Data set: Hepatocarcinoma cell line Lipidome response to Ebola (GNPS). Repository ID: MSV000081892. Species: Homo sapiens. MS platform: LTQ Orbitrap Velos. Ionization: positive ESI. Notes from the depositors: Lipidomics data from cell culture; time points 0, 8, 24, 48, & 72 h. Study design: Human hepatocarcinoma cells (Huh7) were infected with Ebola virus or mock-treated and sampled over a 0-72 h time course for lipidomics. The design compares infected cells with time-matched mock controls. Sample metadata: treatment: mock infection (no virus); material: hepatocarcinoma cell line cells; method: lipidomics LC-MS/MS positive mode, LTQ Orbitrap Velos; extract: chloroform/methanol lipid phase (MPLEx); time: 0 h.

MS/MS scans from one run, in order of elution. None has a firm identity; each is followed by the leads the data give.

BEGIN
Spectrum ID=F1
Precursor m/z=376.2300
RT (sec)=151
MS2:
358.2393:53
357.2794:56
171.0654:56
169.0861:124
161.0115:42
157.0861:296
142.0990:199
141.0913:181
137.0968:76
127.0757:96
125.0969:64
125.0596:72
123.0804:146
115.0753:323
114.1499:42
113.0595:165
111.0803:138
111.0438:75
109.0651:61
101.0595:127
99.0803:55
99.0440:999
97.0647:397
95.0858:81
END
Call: Ranked ion formulas (unconfirmed): C16H35NNaO7+ (94% of fragment height); C22H34NO2S+ (79% of fragment height). If right, neutral C16H35NO7, [M+Na]+. Assuming C16H35NNaO7+: main product ions: 171.0654 C8H11O4+, 169.0861 C9H13O3+, 157.0861 C8H13O3+, 141.0913 C8H13O2+, 137.0968 C9H13O+, 127.0757 C7H11O2+, 125.0969 C8H13O+, 125.0596 C7H9O2+, 123.0804 C8H11O+, 115.0753 C6H11O2+, 113.0595 C6H9O2+, 111.0803 C7H11O+, 111.0438 C6H7O2+, 109.0651 C7H9O+, 101.0595 C5H9O2+, 99.0803 C6H11O+, 99.0440 C5H7O2+, 97.0647 C6H9O+, 95.0858 C7H11+. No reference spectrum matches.

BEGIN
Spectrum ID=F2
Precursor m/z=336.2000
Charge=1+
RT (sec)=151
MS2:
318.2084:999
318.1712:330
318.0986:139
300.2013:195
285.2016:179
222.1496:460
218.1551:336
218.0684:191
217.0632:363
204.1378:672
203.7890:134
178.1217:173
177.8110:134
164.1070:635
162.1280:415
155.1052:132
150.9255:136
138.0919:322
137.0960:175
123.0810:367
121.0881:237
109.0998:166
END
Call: By mass alone: 164.1070 C10H14NO+, 162.1280 C11H16N+, 138.0919 C8H12NO+, 137.0960 C9H13O+, 123.0810 C8H11O+. No confident formula. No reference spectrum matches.

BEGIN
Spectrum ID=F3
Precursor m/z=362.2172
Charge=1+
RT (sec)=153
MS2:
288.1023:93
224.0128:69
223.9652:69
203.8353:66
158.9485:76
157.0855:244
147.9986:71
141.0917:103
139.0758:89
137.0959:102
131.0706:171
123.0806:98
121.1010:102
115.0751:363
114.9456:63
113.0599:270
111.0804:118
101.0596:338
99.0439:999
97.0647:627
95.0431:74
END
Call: Ion C17H32NO7+, likely [M+NH4]+ of C17H28O7; structure open.
Peak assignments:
- 97.0647 = C6H9O+
- 99.0439 = C5H7O2+
- 101.0596 = C5H9O2+
- 111.0804 = C7H11O+
- 113.0599 = C6H9O2+
- 115.0751 = C6H11O2+
- 121.1010 = C9H13+
- 123.0806 = C8H11O+
- 131.0706 = C6H11O3+
- 137.0959 = C9H13O+
- 139.0758 = C8H11O2+
- 141.0917 = C8H13O2+
- 157.0855 = C8H13O3+

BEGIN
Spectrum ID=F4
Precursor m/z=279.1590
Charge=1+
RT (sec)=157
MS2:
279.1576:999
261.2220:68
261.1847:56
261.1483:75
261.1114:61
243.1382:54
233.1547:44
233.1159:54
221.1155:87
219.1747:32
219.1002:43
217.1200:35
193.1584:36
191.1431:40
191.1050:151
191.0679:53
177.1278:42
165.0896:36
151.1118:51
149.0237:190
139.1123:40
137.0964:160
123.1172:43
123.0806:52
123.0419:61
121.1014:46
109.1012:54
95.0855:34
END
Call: Composition C16H23O4+; not identified further. This scan alone may not settle the call.
Peak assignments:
- 95.0855 = C7H11+
- 109.1012 = C8H13+
- 121.1014 = C9H13+
- 123.0806 = C8H11O+
- 123.1172 = C9H15+
- 137.0964 = C9H13O+
- 139.1123 = C9H15O+
- 149.0237 = C8H5O3+
- 151.1118 = C10H15O+
- 177.1278 = C12H17O+
- 191.1431 = C13H19O+ loss of C3H4O3
- 193.1584 = C13H21O+ loss of C3H2O3
- 233.1547 = C15H21O2+ loss of CH2O2
- 243.1382 = C16H19O2+ loss of 2 H2O
- 261.1483 = C16H21O3+ loss of H2O
- 279.1576 = C16H23O4+ (precursor)
Chance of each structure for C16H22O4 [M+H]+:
- Dibutyl phthalate, CCCCOC(=O)c1ccccc1C(=O)OCCCC 0.11
- Octyl hydrogen phthalate, CCCCCCCCOC(=O)c1ccccc1C(=O)O 0.03
- none of these 0.86

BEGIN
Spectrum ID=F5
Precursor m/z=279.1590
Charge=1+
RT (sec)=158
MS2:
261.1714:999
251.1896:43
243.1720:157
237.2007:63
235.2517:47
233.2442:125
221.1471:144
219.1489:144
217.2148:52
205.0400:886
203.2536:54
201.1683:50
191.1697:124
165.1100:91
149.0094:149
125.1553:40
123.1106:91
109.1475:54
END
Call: Composition C16H23O4+; not identified further. This scan alone may not settle the call. Some main peaks are unassigned, so the spectrum may be mixed.

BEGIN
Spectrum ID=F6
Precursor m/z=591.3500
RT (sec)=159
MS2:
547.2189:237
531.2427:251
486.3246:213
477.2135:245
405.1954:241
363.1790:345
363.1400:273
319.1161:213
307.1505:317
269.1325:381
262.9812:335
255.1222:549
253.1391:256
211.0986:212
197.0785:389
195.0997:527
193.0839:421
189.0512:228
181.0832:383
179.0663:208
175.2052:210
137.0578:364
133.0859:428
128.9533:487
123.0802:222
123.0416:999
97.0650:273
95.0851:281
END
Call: By mass alone: 133.0859 C6H13O3+, 123.0802 C8H11O+, 97.0650 C6H9O+, 95.0851 C7H11+. No confident formula. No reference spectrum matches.

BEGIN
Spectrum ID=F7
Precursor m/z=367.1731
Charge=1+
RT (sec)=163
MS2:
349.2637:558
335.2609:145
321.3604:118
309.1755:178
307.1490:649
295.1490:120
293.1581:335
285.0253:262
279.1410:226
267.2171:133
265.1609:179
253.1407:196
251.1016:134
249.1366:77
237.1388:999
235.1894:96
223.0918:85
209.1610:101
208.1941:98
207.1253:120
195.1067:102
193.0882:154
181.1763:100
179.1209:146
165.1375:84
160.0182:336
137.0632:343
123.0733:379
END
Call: Best ion formula, uncertain: C17H28NaO7+. This scan alone may not settle the call. Some main peaks are unassigned, so the spectrum may be mixed.

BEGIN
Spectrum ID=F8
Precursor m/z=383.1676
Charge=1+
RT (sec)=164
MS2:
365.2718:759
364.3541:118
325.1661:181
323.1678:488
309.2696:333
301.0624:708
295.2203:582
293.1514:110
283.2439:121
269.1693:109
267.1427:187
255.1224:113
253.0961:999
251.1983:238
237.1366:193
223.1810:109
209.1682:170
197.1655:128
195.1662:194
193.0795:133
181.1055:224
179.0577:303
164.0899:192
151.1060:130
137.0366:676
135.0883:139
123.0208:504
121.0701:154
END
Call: Best ion formula, uncertain: C17H28NaO8+. This scan alone may not settle the call. Some main peaks are unassigned, so the spectrum may be mixed.

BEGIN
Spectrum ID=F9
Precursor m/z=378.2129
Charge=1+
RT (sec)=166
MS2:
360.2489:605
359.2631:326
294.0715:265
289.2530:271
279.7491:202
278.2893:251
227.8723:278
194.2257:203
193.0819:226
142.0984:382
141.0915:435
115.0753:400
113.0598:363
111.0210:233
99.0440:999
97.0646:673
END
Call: By mass alone: 141.0915 C8H13O2+, 115.0753 C6H11O2+, 113.0598 C6H9O2+, 99.0440 C5H7O2+, 97.0646 C6H9O+. No confident formula. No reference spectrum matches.

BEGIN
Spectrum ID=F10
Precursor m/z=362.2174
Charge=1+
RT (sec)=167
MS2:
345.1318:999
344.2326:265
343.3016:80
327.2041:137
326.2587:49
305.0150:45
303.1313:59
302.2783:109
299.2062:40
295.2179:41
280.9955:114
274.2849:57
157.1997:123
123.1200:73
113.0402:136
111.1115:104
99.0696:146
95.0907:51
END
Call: Composition C17H32NO7+; not identified further. This scan alone may not settle the call. Some main peaks are unassigned, so the spectrum may be mixed.

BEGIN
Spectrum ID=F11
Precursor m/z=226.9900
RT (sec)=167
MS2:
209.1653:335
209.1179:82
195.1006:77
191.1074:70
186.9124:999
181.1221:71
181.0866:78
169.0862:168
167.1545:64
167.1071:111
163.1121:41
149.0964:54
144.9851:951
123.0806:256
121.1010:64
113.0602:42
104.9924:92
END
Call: No confident formula. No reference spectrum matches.

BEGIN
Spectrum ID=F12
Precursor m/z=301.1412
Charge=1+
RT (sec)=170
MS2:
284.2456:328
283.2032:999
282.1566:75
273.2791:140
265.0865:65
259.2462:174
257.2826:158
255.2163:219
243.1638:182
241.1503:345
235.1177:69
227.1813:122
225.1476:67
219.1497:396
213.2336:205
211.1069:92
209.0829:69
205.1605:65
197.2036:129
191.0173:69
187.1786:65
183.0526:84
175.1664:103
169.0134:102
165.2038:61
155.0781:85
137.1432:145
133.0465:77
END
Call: Best ion formula, uncertain: C16H22NaO4+. This scan alone may not settle the call. Some main peaks are unassigned, so the spectrum may be mixed.

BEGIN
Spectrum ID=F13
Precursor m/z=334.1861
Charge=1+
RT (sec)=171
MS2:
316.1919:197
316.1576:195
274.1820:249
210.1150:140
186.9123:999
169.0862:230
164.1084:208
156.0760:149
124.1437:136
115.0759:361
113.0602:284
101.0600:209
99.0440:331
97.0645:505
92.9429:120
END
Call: Best ion formula, uncertain: C15H28NO7+. This scan alone may not settle the call.

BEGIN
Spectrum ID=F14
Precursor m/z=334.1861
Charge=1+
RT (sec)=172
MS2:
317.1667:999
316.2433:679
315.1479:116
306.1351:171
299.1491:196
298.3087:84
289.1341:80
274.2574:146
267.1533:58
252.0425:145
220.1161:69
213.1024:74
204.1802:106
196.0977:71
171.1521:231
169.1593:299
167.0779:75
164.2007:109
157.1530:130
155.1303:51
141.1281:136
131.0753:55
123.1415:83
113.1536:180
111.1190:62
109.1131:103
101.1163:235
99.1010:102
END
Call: Best ion formula, uncertain: C15H28NO7+. This scan alone may not settle the call. Some main peaks are unassigned, so the spectrum may be mixed.

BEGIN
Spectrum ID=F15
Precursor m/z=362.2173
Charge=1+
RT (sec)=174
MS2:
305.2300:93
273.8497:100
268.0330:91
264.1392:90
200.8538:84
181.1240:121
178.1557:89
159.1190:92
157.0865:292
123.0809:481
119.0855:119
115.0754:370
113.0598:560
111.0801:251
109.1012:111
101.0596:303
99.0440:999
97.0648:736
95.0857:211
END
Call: Best ion formula, uncertain: C17H32NO7+.
Peak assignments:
- 95.0857 = C7H11+
- 97.0648 = C6H9O+
- 99.0440 = C5H7O2+
- 101.0596 = C5H9O2+
- 109.1012 = C8H13+
- 111.0801 = C7H11O+
- 113.0598 = C6H9O2+
- 115.0754 = C6H11O2+
- 119.0855 = C9H11+
- 123.0809 = C8H11O+
- 157.0865 = C8H13O3+

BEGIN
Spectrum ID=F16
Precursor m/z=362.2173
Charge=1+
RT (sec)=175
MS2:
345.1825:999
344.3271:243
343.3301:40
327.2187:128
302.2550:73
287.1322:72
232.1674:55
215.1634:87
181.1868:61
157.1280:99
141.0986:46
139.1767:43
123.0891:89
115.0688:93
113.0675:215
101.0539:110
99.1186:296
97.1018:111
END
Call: Composition C17H32NO7+; not identified further. This scan alone may not settle the call. Some main peaks are unassigned, so the spectrum may be mixed.

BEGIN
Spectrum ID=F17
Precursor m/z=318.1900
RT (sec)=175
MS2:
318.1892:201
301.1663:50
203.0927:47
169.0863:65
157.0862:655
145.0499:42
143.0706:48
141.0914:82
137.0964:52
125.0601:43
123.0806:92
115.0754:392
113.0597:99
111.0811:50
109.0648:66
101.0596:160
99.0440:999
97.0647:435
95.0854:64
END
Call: Ion C15H28NO6+, likely [M+NH4]+ of C15H24O6; structure open.
Peak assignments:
- 95.0854 = C7H11+
- 97.0647 = C6H9O+
- 99.0440 = C5H7O2+
- 101.0596 = C5H9O2+
- 109.0648 = C7H9O+
- 111.0811 = C7H11O+
- 113.0597 = C6H9O2+
- 115.0754 = C6H11O2+
- 123.0806 = C8H11O+
- 125.0601 = C7H9O2+
- 137.0964 = C9H13O+
- 141.0914 = C8H13O2+
- 143.0706 = C7H11O3+
- 145.0499 = C6H9O4+
- 157.0862 = C8H13O3+
- 169.0863 = C9H13O3+
- 318.1892 = C15H28NO6+ (precursor)
Chance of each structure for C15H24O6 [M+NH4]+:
- CC=COC1C(C2COC(C)(C)O2)OC2OC(C)(C)OC21 0.11
- none of these 0.89

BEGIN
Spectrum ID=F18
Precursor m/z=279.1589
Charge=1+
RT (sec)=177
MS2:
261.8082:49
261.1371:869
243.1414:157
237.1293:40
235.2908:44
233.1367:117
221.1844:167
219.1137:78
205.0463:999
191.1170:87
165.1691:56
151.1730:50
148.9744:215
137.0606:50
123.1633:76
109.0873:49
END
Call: Best ion formula, uncertain: C16H23O4+. Some main peaks are unassigned, so the spectrum may be mixed.

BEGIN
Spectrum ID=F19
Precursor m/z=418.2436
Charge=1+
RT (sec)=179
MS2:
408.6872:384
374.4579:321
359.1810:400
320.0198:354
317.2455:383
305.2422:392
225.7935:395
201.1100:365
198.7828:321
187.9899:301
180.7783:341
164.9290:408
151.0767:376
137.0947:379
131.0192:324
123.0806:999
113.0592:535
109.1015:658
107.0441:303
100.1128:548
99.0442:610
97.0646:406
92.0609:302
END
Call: Best ion formula, uncertain: C20H36NO8+.
